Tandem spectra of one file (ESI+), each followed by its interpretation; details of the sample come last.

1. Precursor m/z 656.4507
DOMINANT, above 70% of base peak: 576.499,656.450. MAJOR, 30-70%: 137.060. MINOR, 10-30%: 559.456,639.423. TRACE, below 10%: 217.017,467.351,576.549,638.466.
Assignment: Losses from the precursor: NH3 to 639.423. Low-mass fragments fit 137.060 C8H9O2+. Eluted at 351 s.

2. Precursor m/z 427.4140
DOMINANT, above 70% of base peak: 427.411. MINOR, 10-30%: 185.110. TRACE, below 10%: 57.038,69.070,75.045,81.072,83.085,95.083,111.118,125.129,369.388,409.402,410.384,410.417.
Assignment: Ion formula probably C27H55O3+. Eluted at 373 s.

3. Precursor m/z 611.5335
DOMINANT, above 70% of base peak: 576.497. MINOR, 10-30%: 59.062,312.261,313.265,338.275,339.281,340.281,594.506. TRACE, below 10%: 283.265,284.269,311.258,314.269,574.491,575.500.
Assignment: Losses from the precursor: NH3 to 594.506, H2O + NH3 to 576.497. Eluted at 431 s.

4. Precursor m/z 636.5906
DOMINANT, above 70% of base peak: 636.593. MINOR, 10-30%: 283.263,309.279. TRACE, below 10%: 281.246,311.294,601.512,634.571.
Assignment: Ion C40H78NO4+, likely [M]+ of C40H78NO4; structure open. Eluted at 433 s.
Peaks:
  281.246 = C18H33O2+
  283.263 = C18H35O2+
  309.279 = C20H37O2+
  311.294 = C20H39O2+
  636.593 = C40H78NO4+ (precursor)
Ranked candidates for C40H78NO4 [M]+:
  CCCCCCCCC=CCCCCCCCC(=O)OCC[N+](C)(C)CCOC(=O)CCCCCCCCCCCCCCC (in silico) 21%
  other 79%

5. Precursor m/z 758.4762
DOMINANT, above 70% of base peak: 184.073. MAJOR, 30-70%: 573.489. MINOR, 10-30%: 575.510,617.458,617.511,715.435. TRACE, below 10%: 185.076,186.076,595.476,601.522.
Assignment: Ion formula probably C41H70NNaO8P+. Likely class: Glycerophospholipids. Eluted at 330 s.
Peaks:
  573.489 = C37H65O4+ (loss of C4H5NNaO4P)
  601.522 = C39H69O4+ (loss of C2HNNaO4P)

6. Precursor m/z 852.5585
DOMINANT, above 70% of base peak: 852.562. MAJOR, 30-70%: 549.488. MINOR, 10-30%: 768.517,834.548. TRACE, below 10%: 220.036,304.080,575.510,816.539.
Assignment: Losses from the precursor: H2O to 834.548, 2 H2O to 816.539. Eluted at 350 s.

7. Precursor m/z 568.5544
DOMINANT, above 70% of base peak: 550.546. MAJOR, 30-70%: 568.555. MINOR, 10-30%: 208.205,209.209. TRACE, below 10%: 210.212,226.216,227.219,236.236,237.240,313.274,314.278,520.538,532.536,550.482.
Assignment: Ion formula probably C36H72NO3+. What was isolated is the M+2 isotope of that ion. Eluted at 451 s.

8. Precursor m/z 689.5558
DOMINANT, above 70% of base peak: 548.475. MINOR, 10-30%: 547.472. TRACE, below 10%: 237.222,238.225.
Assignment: Ranked ion formulas (unconfirmed): C40H73N4O5+ (score 0.08, explains 82%). Eluted at 343 s.

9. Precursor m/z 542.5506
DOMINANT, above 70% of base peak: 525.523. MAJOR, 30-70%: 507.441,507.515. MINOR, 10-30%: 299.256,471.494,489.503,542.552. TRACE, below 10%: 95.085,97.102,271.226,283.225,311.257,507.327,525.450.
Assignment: Losses from the precursor: NH3 to 525.523, H2O + NH3 to 507.515. Eluted at 395 s.

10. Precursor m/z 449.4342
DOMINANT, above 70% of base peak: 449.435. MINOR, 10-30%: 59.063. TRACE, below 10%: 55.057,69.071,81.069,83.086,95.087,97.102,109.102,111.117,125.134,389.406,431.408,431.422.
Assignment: Ion formula C30H57O2+; adduct and structure open. Another ion of the same compound would help confirm this. Eluted at 320 s.

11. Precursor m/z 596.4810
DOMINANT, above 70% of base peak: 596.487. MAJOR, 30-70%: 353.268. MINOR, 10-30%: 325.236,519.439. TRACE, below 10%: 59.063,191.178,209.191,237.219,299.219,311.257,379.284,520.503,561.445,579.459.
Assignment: Ranked ion formulas (unconfirmed): C35H67NO4P+ (score 0.15, explains 84%). Eluted at 417 s.

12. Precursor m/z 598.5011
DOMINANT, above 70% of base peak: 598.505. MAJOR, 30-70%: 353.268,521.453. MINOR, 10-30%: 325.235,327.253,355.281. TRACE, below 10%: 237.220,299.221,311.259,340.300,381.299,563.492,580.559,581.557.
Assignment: Ion C35H68NO6+, likely [M+NH4]+ of C35H64O6; structure open. Eluted at 444 s.
Peaks:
  299.221 = C17H31O4+
  325.235 = C19H33O4+
  327.253 = C19H35O4+
  353.268 = C21H37O4+
  355.281 = C21H39O4+
  381.299 = C23H41O4+
  521.453 = C33H61O4+ (loss of C2H7NO2)
  563.492 = C35H65NO4+•
  598.505 = C35H68NO6+ (precursor)

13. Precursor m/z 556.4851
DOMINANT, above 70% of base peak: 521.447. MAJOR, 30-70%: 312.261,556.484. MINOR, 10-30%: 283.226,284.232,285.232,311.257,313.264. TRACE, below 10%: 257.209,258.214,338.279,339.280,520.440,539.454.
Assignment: Ion formula probably C33H64NO5+. What was isolated is the M+2 isotope of that ion. Eluted at 386 s.

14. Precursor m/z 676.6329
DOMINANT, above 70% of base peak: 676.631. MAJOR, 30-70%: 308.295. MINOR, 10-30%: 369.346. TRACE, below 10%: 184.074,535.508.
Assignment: Ion formula probably C42H82N3O3+. Eluted at 420 s.
Peaks:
  308.295 = C20H38NO+
  369.346 = C22H45N2O2+
  535.508 = C35H67O3+ (loss of C7H15N3)
  676.631 = C42H82N3O3+ (precursor)

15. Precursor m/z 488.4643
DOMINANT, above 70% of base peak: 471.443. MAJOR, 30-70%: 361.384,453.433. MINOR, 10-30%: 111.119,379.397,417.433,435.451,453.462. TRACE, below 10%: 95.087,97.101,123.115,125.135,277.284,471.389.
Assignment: Low-mass fragments fit 97.101 C7H13+. Eluted at 356 s.

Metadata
Species: Aedes albopictus
This injection: material: eggs; method: QTOF positive mode; treatment: short day photoperiod (8h light:16h dark), diapause; time: 11 days post-oviposition
Data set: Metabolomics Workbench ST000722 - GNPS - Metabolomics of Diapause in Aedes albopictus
